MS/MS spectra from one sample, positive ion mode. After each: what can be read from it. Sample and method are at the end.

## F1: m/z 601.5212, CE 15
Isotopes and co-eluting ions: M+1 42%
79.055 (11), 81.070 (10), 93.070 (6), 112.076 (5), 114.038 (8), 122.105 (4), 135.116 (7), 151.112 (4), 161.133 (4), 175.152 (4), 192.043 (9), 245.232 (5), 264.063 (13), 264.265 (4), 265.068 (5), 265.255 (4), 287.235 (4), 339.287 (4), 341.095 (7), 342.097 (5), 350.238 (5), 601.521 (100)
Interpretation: Ion formula probably C39H69O4+. This scan alone may not settle the call. Retention 848 s.

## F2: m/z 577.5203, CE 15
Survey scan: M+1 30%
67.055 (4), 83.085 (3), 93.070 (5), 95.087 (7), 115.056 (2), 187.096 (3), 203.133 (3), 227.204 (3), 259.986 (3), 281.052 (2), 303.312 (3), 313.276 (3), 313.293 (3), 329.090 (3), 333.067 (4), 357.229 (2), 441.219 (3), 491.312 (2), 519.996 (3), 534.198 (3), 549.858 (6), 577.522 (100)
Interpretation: The ion is C37H69O4+. This scan alone may not settle the call. Retention 845 s.

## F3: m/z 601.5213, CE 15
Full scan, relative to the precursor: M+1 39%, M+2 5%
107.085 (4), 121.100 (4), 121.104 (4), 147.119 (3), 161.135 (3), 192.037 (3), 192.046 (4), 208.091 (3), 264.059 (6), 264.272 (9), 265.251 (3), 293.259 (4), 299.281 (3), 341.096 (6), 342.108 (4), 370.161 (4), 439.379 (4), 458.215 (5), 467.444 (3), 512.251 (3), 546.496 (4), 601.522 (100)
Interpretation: Ion formula probably C39H69O4+. This scan alone may not settle the call. Retention 845 s.

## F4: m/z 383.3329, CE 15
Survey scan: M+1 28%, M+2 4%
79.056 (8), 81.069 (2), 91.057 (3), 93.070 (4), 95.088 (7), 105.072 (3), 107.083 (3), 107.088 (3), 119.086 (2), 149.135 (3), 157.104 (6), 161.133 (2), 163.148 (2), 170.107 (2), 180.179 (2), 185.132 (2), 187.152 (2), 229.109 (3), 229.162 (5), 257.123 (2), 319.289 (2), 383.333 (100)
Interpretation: The ion is C27H43O+. This scan alone may not settle the call. Retention 849 s.

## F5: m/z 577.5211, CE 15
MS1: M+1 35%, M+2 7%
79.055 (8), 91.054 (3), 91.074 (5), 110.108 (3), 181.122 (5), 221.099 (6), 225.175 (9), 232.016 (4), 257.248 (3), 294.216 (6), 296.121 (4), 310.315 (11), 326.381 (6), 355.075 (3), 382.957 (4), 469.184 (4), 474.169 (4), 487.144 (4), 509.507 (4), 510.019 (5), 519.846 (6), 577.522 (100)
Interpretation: The ion is C37H69O4+. This scan alone may not settle the call. Retention 849 s.

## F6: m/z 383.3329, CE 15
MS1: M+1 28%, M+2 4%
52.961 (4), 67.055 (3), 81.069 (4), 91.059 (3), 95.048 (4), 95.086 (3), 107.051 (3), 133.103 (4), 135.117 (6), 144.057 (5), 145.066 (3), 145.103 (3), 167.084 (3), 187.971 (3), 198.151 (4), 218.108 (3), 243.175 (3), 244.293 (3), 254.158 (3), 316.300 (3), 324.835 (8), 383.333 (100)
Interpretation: The ion is C27H43O+. This scan alone may not settle the call. Retention 848 s.

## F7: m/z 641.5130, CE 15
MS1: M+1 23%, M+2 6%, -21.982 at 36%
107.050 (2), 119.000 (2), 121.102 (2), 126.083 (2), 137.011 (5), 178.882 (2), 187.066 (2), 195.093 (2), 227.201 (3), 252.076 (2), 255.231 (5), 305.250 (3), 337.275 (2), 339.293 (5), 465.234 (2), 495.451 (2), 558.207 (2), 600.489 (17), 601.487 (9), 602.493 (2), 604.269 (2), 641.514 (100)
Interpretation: Ion formula probably C41H69O5+. Retention 845 s.

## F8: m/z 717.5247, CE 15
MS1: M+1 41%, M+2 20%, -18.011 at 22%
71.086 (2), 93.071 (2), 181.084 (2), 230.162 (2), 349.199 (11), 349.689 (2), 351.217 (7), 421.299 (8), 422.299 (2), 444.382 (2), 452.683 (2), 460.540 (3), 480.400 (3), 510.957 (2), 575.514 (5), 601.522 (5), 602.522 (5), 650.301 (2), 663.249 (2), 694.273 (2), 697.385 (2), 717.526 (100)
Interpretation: No formula scored well. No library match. Retention 846 s.

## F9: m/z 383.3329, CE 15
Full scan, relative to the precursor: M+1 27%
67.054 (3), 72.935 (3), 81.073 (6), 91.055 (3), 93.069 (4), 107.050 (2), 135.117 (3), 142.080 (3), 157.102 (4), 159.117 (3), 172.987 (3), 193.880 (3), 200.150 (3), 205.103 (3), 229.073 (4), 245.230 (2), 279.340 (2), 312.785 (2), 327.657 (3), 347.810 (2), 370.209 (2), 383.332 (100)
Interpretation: The ion is C27H43O+. This scan alone may not settle the call. Retention 846 s.

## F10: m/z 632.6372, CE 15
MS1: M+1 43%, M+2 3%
252.270 (6, C17H34N+), 264.270 (100, C18H34N+), 265.274 (31), 266.281 (4, C18H36N+), 282.279 (11, C18H36NO+), 282.287 (4), 283.283 (9), 632.635 (26, precursor)
Interpretation: Likely the lipid Cer 42:1;O2 (C42H83NO3, [M+H-H2O]+). (p = 0.80). Retention 849 s.

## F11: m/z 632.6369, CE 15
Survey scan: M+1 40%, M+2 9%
95.085 (5, C7H11+), 252.271 (7), 264.270 (100, C18H34N+), 265.274 (31), 282.280 (13, C18H36NO+), 339.291 (4), 363.286 (3), 368.391 (6, C24H50NO+), 608.343 (4), 614.635 (4), 615.625 (3), 632.641 (15)
Interpretation: Likely the lipid Cer 42:1;O2 (C42H83NO3, [M+H-H2O]+). (p = 0.79). Retention 846 s.

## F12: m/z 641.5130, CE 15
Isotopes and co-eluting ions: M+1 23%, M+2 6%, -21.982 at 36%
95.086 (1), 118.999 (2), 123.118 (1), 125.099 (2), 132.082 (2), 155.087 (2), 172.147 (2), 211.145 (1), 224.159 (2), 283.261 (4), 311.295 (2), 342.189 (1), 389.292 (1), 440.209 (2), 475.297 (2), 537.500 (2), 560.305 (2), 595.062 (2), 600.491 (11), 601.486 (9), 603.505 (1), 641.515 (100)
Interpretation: No formula scored well. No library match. Retention 844 s.

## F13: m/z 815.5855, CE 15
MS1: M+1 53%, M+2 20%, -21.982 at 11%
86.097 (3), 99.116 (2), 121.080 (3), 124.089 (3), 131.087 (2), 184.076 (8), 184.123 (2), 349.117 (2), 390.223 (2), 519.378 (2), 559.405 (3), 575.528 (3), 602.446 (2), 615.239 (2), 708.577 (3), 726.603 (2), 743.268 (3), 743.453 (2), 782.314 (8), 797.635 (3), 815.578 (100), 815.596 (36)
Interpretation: No formula scored well. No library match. Retention 847 s.

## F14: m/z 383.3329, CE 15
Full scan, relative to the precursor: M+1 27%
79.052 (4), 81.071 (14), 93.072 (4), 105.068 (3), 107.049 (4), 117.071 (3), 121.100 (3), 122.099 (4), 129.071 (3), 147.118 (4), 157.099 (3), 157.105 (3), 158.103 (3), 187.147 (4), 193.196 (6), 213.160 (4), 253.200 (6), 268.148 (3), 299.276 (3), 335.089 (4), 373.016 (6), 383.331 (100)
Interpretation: The ion is C27H43O+. This scan alone may not settle the call. Retention 847 s.

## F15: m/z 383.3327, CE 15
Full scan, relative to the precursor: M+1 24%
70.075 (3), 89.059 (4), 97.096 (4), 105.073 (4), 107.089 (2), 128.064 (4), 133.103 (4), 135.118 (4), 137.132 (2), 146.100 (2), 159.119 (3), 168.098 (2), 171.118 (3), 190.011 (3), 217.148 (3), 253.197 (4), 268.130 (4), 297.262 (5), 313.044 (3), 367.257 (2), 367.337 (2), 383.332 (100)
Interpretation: Ion formula probably C27H43O+. This scan alone may not settle the call. Retention 845 s.

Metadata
Mass spectrometer: Waters SYNAPT G2-S
